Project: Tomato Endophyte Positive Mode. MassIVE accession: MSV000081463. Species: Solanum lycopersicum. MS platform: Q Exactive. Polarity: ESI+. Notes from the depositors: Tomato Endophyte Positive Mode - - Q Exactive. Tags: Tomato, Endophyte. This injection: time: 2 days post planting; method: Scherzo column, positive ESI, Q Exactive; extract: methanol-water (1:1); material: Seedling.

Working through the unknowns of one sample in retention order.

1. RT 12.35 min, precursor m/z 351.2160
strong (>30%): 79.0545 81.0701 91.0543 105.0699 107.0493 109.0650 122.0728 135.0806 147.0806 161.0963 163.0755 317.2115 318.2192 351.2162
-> Ion C20H31O5+, likely [M+H]+ of C20H30O5; structure open.
Candidates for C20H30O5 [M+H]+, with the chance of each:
  CCC=CCC1=C(CCCCC(CCC(=O)O)OC(C)=O)CCC1=O (0.06)
  none of these (0.94)
Annotated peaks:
  351.2162 = C20H31O5+ precursor
  163.0755 = C10H11O2+
  161.0963 = C11H13O+
  147.0806 = C10H11O+
  135.0806 = C9H11O+
  122.0728 = C8H10O+•
  109.0650 = C7H9O+
  107.0493 = C7H7O+
  105.0699 = C8H9+
  91.0543 = C7H7+
  81.0701 = C6H9+
  79.0545 = C6H7+

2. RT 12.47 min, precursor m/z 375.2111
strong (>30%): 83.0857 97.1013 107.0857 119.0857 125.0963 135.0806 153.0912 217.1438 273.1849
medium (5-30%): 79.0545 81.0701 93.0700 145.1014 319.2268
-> Ranked ion formulas (unconfirmed): C21H31N2O2S+ (88% of fragment height). The first would be C21H30N2O2S as [M+H]+. Assuming C21H31N2O2S+: assigned ions: 273.1849 C18H25O2+, 153.0912 C9H13O2+, 145.1014 C11H13+, 135.0806 C9H11O+, 125.0963 C8H13O+, 119.0857 C9H11+, 107.0857 C8H11+, 97.1013 C7H13+, 93.0700 C7H9+, 83.0857 C6H11+, 81.0701 C6H9+, 79.0545 C6H7+. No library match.

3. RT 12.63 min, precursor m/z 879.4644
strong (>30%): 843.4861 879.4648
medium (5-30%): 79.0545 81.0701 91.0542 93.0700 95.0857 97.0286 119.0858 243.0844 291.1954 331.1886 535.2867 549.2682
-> Losses from the precursor: HCl to 843.4861. Fragments with one fitting formula: 119.0858 C9H11+, 97.0286 C5H5O2+, 95.0857 C7H11+, 93.0700 C7H9+, 91.0542 C7H7+, 81.0701 C6H9+, 79.0545 C6H7+. Often a marker: 91.0542 (benzyl or tropylium); isomers are possible. No formula scored well. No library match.

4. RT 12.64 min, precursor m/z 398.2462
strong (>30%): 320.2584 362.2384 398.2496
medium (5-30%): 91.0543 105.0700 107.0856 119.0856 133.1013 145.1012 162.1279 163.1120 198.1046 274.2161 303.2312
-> Fragments with one fitting formula: 163.1120 C11H15O+, 162.1279 C11H16N+, 145.1012 C11H13+, 133.1013 C10H13+, 119.0856 C9H11+, 107.0856 C8H11+, 105.0700 C8H9+, 91.0543 C7H7+. Often a marker: 91.0543 (benzyl or tropylium); isomers are possible. No formula scored well. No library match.

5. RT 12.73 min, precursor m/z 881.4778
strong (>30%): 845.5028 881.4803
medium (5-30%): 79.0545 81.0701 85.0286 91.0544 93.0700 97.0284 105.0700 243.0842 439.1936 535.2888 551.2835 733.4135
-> Losses from the precursor: HCl to 845.5028. Fragments with one fitting formula: 105.0700 C8H9+, 97.0284 C5H5O2+, 93.0700 C7H9+, 91.0544 C7H7+, 85.0286 C4H5O2+, 81.0701 C6H9+, 79.0545 C6H7+. Often a marker: 91.0544 (benzyl or tropylium); isomers are possible. No formula scored well. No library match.

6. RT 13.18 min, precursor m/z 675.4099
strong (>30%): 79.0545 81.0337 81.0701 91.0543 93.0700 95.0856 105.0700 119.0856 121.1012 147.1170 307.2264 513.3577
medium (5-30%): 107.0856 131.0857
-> Losses from the precursor: C6H10O5 to 513.3577. Ranked ion formulas (unconfirmed): C38H59O10+ (100% of fragment height). The first would be C38H58O10 as [M+H]+. Assuming C38H59O10+: assigned ions: 513.3577 C32H49O5+, 307.2264 C19H31O3+, 147.1170 C11H15+, 131.0857 C10H11+, 121.1012 C9H13+, 119.0856 C9H11+, 107.0856 C8H11+, 105.0700 C8H9+, 95.0856 C7H11+, 93.0700 C7H9+, 91.0543 C7H7+, 81.0701 C6H9+, 81.0337 C5H5O+, 79.0545 C6H7+. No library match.

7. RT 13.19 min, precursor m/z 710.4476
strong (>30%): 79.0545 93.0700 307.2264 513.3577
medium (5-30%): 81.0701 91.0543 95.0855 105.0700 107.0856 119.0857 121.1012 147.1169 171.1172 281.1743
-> Ion C38H64NO11+, likely [M+NH4]+ of C38H60O11; structure open.
Annotated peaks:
  513.3577 = C32H49O5+
  307.2264 = C19H31O3+
  281.1743 = C16H25O4+
  171.1172 = C13H15+
  147.1169 = C11H15+
  121.1012 = C9H13+
  119.0857 = C9H11+
  107.0856 = C8H11+
  105.0700 = C8H9+
  95.0855 = C7H11+
  93.0700 = C7H9+
  91.0543 = C7H7+
  81.0701 = C6H9+
  79.0545 = C6H7+

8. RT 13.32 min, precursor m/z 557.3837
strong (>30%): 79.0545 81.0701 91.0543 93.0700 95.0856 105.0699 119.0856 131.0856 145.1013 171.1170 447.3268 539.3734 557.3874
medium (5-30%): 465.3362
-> Losses from the precursor: H2O to 539.3734. Fragments with one fitting formula: 171.1170 C13H15+, 145.1013 C11H13+, 131.0856 C10H11+, 119.0856 C9H11+, 105.0699 C8H9+, 95.0856 C7H11+, 93.0700 C7H9+, 91.0543 C7H7+, 81.0701 C6H9+, 79.0545 C6H7+. Often a marker: 91.0543 (benzyl or tropylium); isomers are possible. No formula scored well. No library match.

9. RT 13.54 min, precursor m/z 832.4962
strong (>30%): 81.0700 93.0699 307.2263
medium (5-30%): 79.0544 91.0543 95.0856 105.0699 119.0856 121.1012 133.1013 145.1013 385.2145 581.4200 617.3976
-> Fragments with one fitting formula: 145.1013 C11H13+, 133.1013 C10H13+, 121.1012 C9H13+, 119.0856 C9H11+, 105.0699 C8H9+, 95.0856 C7H11+, 93.0699 C7H9+, 91.0543 C7H7+, 81.0700 C6H9+, 79.0544 C6H7+. Often a marker: 91.0543 (benzyl or tropylium); isomers are possible. No formula scored well. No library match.

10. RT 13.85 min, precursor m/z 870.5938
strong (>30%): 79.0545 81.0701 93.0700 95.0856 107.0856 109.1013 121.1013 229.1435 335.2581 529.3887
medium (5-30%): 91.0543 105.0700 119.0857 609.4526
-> Tentative composition C47H84NO13+. Another ion of the same compound would help confirm this.
Annotated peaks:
  529.3887 = C33H53O5+
  335.2581 = C21H35O3+
  229.1435 = C12H21O4+
  121.1013 = C9H13+
  119.0857 = C9H11+
  109.1013 = C8H13+
  107.0856 = C8H11+
  105.0700 = C8H9+
  95.0856 = C7H11+
  93.0700 = C7H9+
  91.0543 = C7H7+
  81.0701 = C6H9+
  79.0545 = C6H7+

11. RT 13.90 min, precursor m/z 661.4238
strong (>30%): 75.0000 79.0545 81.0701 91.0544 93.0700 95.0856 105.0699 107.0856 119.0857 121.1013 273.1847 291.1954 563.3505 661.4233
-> Fragments with one fitting formula: 121.1013 C9H13+, 119.0857 C9H11+, 107.0856 C8H11+, 105.0699 C8H9+, 95.0856 C7H11+, 93.0700 C7H9+, 91.0544 C7H7+, 81.0701 C6H9+, 79.0545 C6H7+. Often a marker: 91.0544 (benzyl or tropylium); isomers are possible. Ranked ion formulas (unconfirmed): C38H62O7P+ (100% of fragment height). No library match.

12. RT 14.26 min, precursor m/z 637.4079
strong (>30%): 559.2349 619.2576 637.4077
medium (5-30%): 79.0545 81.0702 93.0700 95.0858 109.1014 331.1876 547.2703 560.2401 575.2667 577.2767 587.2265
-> Fragments with one fitting formula: 109.1014 C8H13+, 95.0858 C7H11+, 93.0700 C7H9+, 81.0702 C6H9+, 79.0545 C6H7+. No formula scored well. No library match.

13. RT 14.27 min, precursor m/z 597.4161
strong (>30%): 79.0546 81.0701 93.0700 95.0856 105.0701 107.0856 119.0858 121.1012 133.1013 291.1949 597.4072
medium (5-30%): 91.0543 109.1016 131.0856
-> Ranked ion formulas (unconfirmed): C37H57O6+ (100% of fragment height). The first would be C37H56O6 as [M+H]+. Assuming C37H57O6+: fragment formulas: 291.1949 C18H27O3+, 133.1013 C10H13+, 131.0856 C10H11+, 121.1012 C9H13+, 119.0858 C9H11+, 109.1016 C8H13+, 107.0856 C8H11+, 105.0701 C8H9+, 95.0856 C7H11+, 93.0700 C7H9+, 91.0543 C7H7+, 81.0701 C6H9+, 79.0546 C6H7+. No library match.

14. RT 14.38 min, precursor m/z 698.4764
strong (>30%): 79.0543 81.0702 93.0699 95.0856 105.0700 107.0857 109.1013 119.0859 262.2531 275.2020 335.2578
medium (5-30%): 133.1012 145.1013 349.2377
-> Tentative composition C38H69NO8P+.
Annotated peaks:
  349.2377 = C21H33O4+
  335.2578 = C21H35O3+
  262.2531 = C18H32N+
  145.1013 = C11H13+
  133.1012 = C10H13+
  119.0859 = C9H11+
  109.1013 = C8H13+
  107.0857 = C8H11+
  105.0700 = C8H9+
  95.0856 = C7H11+
  93.0699 = C7H9+
  81.0702 = C6H9+
  79.0543 = C6H7+

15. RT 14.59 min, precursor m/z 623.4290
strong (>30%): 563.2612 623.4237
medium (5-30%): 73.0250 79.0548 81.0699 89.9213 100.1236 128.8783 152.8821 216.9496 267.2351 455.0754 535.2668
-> Fragments with one fitting formula: 81.0699 C6H9+, 79.0548 C6H7+. No formula scored well. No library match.
